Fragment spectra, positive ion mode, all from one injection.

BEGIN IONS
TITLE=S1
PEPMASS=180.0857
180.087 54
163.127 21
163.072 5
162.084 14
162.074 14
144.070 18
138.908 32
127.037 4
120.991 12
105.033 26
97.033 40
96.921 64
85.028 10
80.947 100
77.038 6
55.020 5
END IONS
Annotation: Mass differences fit H2O to 162.074. Low-mass fragments fit 77.038 C6H5+. Eluted at 21 s.

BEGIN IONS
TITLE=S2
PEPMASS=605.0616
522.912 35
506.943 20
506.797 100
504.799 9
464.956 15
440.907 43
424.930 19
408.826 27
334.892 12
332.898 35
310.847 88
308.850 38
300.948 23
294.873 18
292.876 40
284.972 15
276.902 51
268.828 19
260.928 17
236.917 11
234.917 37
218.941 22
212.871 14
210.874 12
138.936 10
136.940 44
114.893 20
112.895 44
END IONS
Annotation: Likely inorganic or metal-containing ion. Eluted at 22 s.

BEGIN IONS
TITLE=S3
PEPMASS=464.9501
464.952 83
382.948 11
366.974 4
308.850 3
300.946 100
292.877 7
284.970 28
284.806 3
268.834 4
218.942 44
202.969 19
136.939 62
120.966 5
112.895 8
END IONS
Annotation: Likely inorganic or metal-containing ion. Eluted at 24 s.

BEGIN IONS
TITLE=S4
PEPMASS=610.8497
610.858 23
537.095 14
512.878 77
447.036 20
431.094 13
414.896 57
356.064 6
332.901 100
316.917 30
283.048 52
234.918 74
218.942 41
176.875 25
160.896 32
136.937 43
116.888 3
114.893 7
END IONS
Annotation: Likely inorganic or metal-containing ion. Eluted at 28 s.

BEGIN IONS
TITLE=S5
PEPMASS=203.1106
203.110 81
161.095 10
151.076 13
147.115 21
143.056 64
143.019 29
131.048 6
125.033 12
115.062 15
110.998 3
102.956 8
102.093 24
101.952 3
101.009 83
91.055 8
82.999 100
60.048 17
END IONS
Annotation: No annotation. Eluted at 57 s.

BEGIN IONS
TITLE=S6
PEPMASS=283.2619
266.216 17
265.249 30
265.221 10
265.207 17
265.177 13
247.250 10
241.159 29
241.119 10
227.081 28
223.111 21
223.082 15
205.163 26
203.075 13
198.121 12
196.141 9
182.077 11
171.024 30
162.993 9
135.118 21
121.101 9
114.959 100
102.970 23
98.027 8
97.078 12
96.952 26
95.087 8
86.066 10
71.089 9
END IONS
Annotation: Unassigned. Eluted at 57 s.

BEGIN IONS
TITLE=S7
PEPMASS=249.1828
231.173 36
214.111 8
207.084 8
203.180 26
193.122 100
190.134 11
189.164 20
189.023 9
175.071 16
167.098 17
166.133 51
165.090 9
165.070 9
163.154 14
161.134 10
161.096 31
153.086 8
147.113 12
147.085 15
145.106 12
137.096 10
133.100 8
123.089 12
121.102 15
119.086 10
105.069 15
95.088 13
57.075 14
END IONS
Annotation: Mass differences fit H2O to 231.173. Low-mass fragments fit 166.133 C9H16N3+, 133.100 C10H13+, 105.069 C8H9+. Eluted at 60 s.

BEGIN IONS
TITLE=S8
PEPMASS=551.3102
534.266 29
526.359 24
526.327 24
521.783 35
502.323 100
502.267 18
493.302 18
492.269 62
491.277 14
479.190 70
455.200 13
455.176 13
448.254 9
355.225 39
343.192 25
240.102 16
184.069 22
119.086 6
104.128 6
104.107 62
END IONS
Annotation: Low-mass fragments fit 119.086 C9H11+, 104.107 C5H14NO+. Eluted at 79 s.

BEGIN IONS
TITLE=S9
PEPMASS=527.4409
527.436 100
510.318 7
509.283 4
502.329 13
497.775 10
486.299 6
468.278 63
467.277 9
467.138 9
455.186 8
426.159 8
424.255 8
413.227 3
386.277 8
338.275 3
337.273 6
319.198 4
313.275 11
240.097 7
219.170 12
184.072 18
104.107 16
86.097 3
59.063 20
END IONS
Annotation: Low-mass fragments fit 104.107 C5H14NO+, 86.097 C5H12N+. Eluted at 87 s.

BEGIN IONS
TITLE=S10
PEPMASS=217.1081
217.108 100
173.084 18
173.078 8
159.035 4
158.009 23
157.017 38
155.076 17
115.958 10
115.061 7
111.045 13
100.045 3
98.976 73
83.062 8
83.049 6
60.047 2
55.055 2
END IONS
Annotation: Best ion formula, uncertain: C10H17O5+. This spectrum alone may not be enough to confirm it. Eluted at 106 s.

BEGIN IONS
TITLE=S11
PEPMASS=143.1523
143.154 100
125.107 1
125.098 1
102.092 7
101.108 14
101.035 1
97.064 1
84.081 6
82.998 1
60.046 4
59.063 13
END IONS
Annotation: C8H19N2+; most likely C8H18N2 as [M+H]+. No structure assigned. Eluted at 109 s.

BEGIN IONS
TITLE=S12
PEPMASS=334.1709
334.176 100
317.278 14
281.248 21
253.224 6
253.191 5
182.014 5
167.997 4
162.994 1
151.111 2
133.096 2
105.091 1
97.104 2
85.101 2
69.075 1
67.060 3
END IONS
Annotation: Low-mass fragments fit 133.096 C5H13N2O2+, 85.101 C6H13+. Eluted at 114 s.

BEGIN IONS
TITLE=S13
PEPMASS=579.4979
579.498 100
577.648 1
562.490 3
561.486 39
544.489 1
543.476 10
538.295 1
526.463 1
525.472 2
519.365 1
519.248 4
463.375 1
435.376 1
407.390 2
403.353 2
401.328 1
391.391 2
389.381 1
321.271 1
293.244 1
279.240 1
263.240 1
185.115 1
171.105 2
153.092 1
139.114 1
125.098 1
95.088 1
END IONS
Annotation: Mass differences fit H2O to 561.486, 2 H2O to 543.476. Ranked ion formulas (unconfirmed): C34H68NaO5+ (55% of fragment height). Eluted at 174 s.

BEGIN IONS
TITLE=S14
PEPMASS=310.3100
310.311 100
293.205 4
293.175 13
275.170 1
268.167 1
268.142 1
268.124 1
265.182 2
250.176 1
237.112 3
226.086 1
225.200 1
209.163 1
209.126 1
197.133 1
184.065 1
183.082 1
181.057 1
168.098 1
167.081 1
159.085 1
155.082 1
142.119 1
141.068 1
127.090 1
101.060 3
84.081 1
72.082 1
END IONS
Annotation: Best ion formula, uncertain: C20H40NO+. A better scan would help confirm this. Eluted at 231 s.

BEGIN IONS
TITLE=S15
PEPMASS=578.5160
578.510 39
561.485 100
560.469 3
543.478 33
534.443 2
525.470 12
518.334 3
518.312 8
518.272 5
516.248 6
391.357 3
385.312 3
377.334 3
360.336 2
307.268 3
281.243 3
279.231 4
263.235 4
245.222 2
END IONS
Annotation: Mass differences fit H2O + NH3 to 543.478. Ranked ion formulas (unconfirmed): C36H68NO4+ (40% of fragment height). Eluted at 271 s.

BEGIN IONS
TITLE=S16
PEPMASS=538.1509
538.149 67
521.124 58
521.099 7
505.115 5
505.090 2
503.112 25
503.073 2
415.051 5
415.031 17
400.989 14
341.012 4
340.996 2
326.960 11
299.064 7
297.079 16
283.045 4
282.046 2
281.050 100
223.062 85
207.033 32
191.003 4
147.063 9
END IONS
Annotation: Likely siloxane background ion. Eluted at 281 s.

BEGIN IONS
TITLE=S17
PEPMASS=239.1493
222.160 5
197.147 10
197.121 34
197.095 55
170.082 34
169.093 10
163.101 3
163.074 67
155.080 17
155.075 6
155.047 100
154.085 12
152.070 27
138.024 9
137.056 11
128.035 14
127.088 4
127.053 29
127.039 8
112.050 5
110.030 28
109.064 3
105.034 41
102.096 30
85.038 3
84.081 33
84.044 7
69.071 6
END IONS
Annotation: Low-mass fragments fit 112.050 C4H6N3O+, 84.081 C5H10N+, 84.044 C4H6NO+. Eluted at 327 s.

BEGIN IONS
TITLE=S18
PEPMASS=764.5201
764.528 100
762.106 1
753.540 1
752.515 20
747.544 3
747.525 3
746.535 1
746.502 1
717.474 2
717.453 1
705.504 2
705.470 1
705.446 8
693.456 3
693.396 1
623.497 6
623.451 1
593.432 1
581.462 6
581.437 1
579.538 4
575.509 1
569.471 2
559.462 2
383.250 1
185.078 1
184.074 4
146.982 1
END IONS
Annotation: Mass differences fit C3H9N to 705.446, C2H8NO4P to 623.497. Eluted at 338 s.

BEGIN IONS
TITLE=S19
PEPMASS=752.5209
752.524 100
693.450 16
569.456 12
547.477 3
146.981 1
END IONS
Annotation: Composition C40H76NNaO8P+; not identified further. Eluted at 341 s.

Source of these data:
Source given for the study: Homo sapiens
Title: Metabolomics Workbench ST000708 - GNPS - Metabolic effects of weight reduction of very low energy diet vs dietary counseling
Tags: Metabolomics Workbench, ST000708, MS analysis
